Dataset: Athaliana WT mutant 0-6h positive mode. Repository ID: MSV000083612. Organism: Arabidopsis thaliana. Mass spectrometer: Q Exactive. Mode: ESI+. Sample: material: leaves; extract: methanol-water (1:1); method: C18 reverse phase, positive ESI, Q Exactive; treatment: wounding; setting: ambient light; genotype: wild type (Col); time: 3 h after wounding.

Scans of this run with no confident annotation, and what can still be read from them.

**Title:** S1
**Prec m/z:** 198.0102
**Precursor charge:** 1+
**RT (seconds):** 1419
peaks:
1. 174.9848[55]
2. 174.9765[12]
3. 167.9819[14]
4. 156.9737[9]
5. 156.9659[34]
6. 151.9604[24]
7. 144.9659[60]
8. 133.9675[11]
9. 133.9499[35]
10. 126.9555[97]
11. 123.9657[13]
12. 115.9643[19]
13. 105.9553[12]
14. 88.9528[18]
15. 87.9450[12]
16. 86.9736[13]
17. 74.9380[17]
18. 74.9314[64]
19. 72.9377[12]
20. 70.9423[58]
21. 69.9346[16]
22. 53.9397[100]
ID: Likely inorganic or metal-containing ion.

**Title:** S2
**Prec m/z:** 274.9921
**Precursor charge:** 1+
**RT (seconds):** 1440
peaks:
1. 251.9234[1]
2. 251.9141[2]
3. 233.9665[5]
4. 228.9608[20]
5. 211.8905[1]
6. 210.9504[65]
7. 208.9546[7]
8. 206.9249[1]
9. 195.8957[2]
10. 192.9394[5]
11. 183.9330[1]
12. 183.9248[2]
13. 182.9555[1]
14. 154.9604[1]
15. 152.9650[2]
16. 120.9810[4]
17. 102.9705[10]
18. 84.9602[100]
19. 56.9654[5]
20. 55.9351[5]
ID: Likely inorganic or metal-containing ion.

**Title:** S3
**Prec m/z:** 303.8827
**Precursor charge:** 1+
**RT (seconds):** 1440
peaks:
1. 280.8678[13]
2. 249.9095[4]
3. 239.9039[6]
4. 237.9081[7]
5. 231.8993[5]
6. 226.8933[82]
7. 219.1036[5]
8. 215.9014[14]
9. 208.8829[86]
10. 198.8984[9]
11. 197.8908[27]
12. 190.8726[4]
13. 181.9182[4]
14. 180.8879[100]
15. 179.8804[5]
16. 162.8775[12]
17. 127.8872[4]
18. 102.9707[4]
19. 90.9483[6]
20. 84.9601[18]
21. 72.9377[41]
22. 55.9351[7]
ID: Likely inorganic or metal-containing ion.

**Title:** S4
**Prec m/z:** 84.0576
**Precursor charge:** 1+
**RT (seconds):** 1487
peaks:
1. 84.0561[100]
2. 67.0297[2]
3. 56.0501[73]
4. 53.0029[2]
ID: Ion C3H6N3+, likely [M+H]+ of C3H5N3; structure open.
